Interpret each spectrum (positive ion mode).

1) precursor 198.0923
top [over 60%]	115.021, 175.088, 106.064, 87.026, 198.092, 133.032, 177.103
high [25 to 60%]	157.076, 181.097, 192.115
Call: Unassigned. Retention 2.4 min.

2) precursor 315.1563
top [over 60%]	116.071 [C5H10NO2+]
high [25 to 60%]	182.121
mid [5 to 25%]	172.096 [C8H14NO3+], 154.126, 197.126, 86.096 [C5H12N+], 201.096, 213.162, 185.169, 160.047
Call: Tentative composition C14H23N2O6+. This scan alone may not settle the call. Confidence 0.81. Retention 2.4 min.

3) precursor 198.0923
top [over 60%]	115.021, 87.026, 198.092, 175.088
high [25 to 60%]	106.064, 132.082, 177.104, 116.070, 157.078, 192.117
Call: No annotation. Retention 2.4 min.

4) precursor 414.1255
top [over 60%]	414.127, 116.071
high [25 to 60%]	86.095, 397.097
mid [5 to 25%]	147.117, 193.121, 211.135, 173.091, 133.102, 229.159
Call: Neutral losses: NH3 to 397.097. Small ions: 147.117 C11H15+, 133.102 C10H13+, 116.071 C5H10NO2+, 86.095 C5H12N+. Retention 2.4 min.

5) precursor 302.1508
top [over 60%]	159.093 [C10H11N2+], 302.151 [C16H20N3O3+ precursor], 285.125 [C16H17N2O3+ loss of NH3], 116.071 [C5H10NO2+]
high [25 to 60%]	86.095, 170.061 [C11H8NO+]
mid [5 to 25%]	130.066 [C9H8N+], 286.126, 132.082, 160.043
Call: Ion C16H20N3O3+, likely [M+H]+ of C16H19N3O3; structure open. Class: Carboxylic acids and derivatives. Confidence 0.83. Retention 2.4 min.
Possible structures for C16H19N3O3 [M+H]+ (probability): trp-pro, NC(Cc1c[nH]c2ccccc12)C(=O)N1CCCC1C(=O)O (0.30); NC(Cc1cc2ccccc2[nH]1)C(=O)N1CCCC1C(=O)O (0.26); something else (0.44)

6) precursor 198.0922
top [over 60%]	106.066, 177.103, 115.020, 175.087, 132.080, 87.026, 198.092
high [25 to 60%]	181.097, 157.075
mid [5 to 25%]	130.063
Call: Small ions: 132.080 C9H10N+, 106.066 C7H8N+. Retention 2.4 min.

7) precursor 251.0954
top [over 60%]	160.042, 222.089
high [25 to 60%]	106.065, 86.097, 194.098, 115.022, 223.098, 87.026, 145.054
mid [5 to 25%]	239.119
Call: Small ions: 106.065 C7H8N+, 86.097 C5H12N+. Retention 2.4 min.

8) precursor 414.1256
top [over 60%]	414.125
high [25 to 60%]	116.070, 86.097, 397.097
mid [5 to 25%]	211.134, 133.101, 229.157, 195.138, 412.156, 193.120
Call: Small ions: 133.101 C10H13+, 116.070 C5H10NO2+, 86.097 C5H12N+. Retention 2.4 min.

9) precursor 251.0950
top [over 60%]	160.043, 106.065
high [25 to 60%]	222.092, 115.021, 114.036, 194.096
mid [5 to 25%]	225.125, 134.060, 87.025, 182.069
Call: Small ions: 106.065 C7H8N+. Retention 2.4 min.

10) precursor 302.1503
top [over 60%]	159.092, 285.124, 302.153, 116.071
high [25 to 60%]	132.082, 170.060, 286.125
mid [5 to 25%]	130.085, 160.098, 86.097
Call: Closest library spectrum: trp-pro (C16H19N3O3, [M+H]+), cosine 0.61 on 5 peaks; too weak to name it. Tentative formulas, best first: C16H20N3O3+ 0.93. If right, neutral C16H19N3O3, [M+H]+. Under C16H20N3O3+: main product ions: 285.124 C16H17N2O3+, 170.060 C11H8NO+, 159.092 C10H11N2+, 116.071 C5H10NO2+, 86.097 C5H12N+. Neutral losses: NH3 to 285.124. Retention 2.4 min.

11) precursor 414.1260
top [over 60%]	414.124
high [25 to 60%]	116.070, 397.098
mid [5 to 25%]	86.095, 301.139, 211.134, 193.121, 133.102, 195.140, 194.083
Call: Neutral losses: NH3 to 397.098. Small ions: 133.102 C10H13+, 116.070 C5H10NO2+. Retention 2.5 min.

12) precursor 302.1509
top [over 60%]	159.092 [C10H11N2+], 302.149 [C16H20N3O3+ precursor], 116.071 [C5H10NO2+]
high [25 to 60%]	285.126, 86.096 [C5H12N+], 132.080 [C9H10N+]
mid [5 to 25%]	147.114 [C6H15N2O2+], 130.066 [C9H8N+], 160.040 [C9H6NO2+], 143.119
Call: Likely trp-pro, NC(Cc1c[nH]c2ccccc12)C(=O)N1CCCC1C(=O)O or a close isomer (C16H19N3O3, [M+H]+). Class: Carboxylic acids and derivatives. Confidence 0.75. Retention 2.5 min.
Possible structures for C16H19N3O3 [M+H]+ (probability): trp-pro, NC(Cc1c[nH]c2ccccc12)C(=O)N1CCCC1C(=O)O (0.43); NC(Cc1cc2ccccc2[nH]1)C(=O)N1CCCC1C(=O)O (0.21); something else (0.36)

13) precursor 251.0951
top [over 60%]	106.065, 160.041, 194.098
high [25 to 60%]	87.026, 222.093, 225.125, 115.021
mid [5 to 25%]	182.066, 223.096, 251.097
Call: Small ions: 106.065 C7H8N+. Retention 2.5 min.

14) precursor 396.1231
top [over 60%]	394.226, 350.152, 160.043 [C6H10NO2S+], 333.092 [C16H17N2O4S+ loss of CH5NO2], 213.123 [C10H17N2O3+], 174.059 [C7H12NO2S+]
high [25 to 60%]	378.110 [C17H20N3O5S+ loss of H2O], 128.053 [C6H10NS+], 396.121 [C17H22N3O6S+ precursor], 352.135 [C16H22N3O4S+ loss of CO2]
Call: Ion C17H22N3O6S+, likely [M+H]+ of C17H21N3O6S; structure open. Confidence 0.80. Retention 2.5 min.

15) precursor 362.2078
top [over 60%]	362.207 [C19H28N3O4+ precursor], 247.145 [C14H19N2O2+]
high [25 to 60%]	120.081 [C8H10N+], 263.140 [C14H19N2O3+ loss of C5H9NO], 116.071 [C5H10NO2+]
mid [5 to 25%]	248.149, 230.119 [C14H16NO2+], 201.139 [C13H17N2+], 202.123 [C13H16NO+], 345.180 [C19H25N2O4+ loss of NH3]
Call: Tentatively Val-Phe-Pro, CC(C)C(N)C(=O)NC(Cc1ccccc1)C(=O)N1CCCC1C(=O)O or a related isomer (C19H27N3O4, [M+H]+). Class: Carboxylic acids and derivatives. Confidence 0.52. Retention 2.5 min.

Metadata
Sample origin: Mus musculus
Mass spectrometer: maXis
Preparation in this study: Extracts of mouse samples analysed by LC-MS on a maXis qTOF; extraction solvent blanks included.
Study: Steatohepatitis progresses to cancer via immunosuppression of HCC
